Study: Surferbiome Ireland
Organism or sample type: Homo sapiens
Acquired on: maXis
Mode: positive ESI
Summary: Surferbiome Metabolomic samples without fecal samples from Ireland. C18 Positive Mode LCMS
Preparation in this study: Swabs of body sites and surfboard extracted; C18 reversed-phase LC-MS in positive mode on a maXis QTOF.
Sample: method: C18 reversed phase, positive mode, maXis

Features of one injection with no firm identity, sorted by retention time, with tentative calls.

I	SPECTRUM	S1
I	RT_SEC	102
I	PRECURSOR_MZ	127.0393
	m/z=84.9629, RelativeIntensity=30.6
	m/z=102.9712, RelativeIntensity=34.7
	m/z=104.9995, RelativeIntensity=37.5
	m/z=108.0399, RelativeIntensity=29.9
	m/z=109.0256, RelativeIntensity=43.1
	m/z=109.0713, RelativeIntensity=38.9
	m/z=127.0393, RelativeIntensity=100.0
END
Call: Best ion formula, uncertain: C6H7O3+. The call may need more than this one scan.

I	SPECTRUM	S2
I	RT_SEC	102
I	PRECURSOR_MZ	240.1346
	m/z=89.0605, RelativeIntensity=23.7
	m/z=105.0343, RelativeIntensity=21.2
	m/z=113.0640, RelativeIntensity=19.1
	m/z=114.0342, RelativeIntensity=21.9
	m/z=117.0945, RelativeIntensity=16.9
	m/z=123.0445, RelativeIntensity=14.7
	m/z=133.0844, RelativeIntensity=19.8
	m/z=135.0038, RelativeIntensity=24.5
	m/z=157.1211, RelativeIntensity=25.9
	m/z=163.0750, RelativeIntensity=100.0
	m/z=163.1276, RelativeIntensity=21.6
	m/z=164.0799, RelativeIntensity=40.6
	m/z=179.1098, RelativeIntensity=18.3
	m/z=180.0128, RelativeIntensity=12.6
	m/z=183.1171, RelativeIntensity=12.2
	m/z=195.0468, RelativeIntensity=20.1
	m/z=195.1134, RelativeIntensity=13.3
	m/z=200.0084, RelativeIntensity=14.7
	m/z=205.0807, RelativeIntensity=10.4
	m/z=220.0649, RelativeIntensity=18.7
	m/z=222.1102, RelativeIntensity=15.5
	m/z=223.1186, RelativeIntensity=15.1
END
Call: Losses from the precursor: CH3NO to 195.1134. Small ions: 123.0445 C7H7O2+, 89.0605 C4H9O2+.

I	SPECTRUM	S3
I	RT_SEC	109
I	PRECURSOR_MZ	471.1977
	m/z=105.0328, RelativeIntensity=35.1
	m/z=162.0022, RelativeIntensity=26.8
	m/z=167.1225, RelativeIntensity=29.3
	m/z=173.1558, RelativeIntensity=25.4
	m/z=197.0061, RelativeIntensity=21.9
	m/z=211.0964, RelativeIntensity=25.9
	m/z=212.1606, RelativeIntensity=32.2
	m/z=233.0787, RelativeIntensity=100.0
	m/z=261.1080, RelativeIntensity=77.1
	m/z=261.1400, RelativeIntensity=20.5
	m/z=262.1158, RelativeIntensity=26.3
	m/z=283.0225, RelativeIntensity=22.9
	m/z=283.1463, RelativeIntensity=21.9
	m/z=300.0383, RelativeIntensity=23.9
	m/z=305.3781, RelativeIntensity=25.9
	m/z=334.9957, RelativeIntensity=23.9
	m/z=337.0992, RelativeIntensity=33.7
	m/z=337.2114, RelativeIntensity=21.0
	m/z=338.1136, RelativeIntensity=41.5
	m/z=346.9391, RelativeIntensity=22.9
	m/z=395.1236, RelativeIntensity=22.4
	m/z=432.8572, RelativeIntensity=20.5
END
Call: Best ion formula, uncertain: C24H32NaO8+. A better scan would help confirm this.

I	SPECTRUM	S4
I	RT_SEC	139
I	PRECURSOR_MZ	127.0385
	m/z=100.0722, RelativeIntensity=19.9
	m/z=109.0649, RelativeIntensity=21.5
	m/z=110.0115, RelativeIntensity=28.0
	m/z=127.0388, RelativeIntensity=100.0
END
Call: Best ion formula, uncertain: C6H7O3+. Possibly formed in the source.

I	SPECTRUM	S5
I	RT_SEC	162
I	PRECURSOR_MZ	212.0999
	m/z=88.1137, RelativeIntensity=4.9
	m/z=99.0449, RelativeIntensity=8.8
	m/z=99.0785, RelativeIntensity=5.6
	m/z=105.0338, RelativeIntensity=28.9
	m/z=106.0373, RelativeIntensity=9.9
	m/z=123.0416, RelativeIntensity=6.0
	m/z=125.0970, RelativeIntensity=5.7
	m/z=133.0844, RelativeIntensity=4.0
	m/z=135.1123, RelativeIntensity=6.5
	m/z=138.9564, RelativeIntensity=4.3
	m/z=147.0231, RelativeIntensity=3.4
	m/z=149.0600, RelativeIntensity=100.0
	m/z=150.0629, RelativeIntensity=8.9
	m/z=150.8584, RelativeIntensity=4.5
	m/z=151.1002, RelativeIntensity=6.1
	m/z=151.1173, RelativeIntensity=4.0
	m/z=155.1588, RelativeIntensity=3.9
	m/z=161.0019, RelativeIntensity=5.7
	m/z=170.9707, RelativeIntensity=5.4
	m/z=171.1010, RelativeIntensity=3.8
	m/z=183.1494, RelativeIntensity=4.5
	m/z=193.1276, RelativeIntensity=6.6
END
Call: Small ions: 135.1123 C5H15N2O2+, 99.0449 C5H7O2+.

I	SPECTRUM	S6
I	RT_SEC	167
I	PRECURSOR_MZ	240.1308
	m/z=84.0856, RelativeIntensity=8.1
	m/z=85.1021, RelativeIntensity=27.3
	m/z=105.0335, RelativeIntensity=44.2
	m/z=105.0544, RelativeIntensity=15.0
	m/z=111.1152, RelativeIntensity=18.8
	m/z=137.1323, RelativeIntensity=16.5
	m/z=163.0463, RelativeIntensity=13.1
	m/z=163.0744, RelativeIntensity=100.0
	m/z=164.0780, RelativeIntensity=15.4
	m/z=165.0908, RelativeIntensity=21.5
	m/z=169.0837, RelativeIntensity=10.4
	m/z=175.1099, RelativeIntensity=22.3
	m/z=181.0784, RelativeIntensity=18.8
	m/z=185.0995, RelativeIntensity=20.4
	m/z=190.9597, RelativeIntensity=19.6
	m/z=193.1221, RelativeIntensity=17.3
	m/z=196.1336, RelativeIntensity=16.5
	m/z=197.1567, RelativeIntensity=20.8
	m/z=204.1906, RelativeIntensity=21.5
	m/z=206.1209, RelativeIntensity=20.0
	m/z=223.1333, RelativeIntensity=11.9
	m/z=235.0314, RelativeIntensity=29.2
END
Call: Small ions: 105.0544 C4H9O3+.

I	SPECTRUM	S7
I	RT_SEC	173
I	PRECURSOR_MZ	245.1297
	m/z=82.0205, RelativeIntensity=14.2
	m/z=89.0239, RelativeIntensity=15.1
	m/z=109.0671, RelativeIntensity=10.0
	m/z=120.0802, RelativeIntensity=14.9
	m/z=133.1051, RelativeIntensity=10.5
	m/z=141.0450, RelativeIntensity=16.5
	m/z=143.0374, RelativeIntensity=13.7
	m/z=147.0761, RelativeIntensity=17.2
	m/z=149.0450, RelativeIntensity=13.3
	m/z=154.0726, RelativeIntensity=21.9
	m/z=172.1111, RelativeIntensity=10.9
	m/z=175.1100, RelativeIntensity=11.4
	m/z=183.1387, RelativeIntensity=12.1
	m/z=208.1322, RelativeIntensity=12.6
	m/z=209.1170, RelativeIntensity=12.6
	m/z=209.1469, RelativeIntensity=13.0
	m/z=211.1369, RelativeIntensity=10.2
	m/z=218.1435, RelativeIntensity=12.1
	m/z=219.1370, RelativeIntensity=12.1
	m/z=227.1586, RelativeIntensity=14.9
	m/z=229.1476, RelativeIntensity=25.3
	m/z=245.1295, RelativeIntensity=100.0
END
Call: Best ion formula, uncertain: C14H17N2O2+.

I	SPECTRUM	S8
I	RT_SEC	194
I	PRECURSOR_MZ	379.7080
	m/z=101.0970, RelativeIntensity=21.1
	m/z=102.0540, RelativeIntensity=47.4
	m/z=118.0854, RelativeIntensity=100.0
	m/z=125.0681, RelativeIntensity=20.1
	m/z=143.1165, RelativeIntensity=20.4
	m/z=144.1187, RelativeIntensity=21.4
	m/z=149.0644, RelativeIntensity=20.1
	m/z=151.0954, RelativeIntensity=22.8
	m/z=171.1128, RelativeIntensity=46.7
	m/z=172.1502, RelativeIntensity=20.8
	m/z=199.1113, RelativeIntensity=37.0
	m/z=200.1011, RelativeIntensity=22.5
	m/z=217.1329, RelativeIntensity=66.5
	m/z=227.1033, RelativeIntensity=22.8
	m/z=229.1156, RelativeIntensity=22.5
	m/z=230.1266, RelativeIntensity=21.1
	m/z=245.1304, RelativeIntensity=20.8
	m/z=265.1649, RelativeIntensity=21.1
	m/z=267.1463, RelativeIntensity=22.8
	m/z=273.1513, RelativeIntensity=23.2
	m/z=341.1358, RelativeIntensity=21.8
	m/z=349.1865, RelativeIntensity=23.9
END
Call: Small ions: 118.0854 C5H12NO2+, 102.0540 C4H8NO2+, 101.0970 C6H13O+.

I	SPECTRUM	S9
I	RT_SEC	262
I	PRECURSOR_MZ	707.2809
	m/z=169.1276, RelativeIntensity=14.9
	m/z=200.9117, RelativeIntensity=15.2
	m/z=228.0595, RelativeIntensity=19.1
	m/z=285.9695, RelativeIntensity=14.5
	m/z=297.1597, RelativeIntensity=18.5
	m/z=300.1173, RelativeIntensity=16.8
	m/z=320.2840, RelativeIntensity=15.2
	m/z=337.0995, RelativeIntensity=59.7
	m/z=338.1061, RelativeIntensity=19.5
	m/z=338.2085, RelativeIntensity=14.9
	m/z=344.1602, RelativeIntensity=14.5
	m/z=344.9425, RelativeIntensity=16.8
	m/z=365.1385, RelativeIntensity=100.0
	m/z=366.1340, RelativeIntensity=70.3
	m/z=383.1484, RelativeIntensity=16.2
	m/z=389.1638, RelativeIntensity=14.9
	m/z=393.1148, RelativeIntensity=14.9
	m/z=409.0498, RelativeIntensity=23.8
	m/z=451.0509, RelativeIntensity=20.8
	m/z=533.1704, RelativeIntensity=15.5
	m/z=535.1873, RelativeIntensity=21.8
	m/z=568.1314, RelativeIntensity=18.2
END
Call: [2M+Na]+ of C20H22O5; a weak lead is Di(propylene glycol) dibenzoate, CC(COCC(C)OC(=O)c1ccccc1)OC(=O)c1ccccc1 or something close to it. This ion alone may not settle the call.
Fragment ions: 568.1314: C30H25NaO10+•; 535.1873: C37H27O4+ (C3H17NaO6 lost); 393.1148: C17H22NaO9+; 365.1385: C22H21O5+

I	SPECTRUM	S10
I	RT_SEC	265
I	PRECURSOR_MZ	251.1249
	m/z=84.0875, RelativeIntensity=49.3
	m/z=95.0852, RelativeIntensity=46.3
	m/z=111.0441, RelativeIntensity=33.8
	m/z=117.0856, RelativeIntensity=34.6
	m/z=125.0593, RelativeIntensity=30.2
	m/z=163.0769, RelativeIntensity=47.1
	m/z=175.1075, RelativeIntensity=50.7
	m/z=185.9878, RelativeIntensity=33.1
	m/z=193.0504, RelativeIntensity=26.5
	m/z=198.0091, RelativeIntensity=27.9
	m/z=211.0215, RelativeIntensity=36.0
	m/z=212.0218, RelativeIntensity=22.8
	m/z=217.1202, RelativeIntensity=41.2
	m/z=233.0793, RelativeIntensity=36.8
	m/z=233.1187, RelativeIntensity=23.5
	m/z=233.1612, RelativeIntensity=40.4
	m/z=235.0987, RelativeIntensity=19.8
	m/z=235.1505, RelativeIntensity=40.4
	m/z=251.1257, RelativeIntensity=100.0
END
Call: Best ion formula, uncertain: C12H20NaO4+. This ion alone may not settle the call. Some main peaks are unassigned, so the spectrum may be mixed.

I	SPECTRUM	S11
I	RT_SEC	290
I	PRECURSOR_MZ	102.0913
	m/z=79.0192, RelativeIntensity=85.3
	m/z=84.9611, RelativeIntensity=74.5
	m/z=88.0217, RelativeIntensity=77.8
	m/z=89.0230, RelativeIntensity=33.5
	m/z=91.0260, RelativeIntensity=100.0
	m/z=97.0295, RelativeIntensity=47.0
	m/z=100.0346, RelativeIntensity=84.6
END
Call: Best ion formula, uncertain: C5H12NO+. Some main peaks are unassigned, so the spectrum may be mixed.

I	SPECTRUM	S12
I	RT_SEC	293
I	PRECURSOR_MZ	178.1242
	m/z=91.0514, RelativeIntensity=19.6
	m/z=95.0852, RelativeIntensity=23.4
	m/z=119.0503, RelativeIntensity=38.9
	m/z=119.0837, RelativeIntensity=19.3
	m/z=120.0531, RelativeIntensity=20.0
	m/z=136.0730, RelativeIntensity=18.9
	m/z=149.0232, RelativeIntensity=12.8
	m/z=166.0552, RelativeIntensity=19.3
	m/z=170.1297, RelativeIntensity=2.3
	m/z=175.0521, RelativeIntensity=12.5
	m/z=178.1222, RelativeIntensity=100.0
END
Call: Best ion formula, uncertain: C11H16NO+. A better scan would help confirm this.

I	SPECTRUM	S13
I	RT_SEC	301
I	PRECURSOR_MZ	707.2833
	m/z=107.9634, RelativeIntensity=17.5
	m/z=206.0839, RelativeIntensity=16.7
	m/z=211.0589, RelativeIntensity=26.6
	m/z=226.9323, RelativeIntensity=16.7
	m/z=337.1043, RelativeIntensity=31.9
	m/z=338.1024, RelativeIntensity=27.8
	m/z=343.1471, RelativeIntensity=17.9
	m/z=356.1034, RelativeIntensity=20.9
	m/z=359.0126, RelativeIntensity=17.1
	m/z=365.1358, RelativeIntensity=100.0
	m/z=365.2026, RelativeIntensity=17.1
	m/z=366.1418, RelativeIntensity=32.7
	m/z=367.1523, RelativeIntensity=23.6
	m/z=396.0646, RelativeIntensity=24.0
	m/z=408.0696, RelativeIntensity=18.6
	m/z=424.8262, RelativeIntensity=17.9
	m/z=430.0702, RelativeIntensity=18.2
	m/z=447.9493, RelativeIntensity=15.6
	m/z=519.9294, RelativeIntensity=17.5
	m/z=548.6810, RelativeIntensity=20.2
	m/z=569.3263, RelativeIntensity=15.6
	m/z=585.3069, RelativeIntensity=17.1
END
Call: Composition C40H44NaO10+; not identified further. This ion alone may not settle the call.

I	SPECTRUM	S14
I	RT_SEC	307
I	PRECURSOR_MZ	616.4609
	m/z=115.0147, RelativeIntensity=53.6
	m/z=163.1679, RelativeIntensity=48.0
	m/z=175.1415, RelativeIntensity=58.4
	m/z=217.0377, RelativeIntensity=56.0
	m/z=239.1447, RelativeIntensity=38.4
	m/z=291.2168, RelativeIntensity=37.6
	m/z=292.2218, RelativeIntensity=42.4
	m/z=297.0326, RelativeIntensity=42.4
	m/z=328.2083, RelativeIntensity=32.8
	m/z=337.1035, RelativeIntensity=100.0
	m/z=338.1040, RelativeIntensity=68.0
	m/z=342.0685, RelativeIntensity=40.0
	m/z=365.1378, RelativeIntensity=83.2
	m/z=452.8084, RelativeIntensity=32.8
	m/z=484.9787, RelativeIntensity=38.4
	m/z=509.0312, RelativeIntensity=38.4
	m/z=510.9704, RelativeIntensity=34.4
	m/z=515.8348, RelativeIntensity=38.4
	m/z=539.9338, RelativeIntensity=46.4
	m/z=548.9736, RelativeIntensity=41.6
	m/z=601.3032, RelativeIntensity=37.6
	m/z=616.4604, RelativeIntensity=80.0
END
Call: No annotation.

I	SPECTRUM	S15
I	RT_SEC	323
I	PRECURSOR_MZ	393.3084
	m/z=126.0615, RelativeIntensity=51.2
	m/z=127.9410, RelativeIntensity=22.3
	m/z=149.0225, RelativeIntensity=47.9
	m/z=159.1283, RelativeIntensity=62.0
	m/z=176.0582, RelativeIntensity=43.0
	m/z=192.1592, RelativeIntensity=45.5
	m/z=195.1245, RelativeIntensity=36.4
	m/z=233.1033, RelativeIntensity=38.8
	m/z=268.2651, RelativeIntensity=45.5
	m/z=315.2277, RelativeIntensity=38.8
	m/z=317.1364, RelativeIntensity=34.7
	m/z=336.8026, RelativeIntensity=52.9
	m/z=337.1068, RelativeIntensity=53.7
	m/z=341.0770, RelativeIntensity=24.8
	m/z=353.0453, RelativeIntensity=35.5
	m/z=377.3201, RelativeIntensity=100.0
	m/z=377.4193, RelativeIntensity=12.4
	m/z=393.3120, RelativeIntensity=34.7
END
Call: Best ion formula, uncertain: C21H42N2NaO3+. This ion alone may not settle the call. Some main peaks are unassigned, so the spectrum may be mixed.
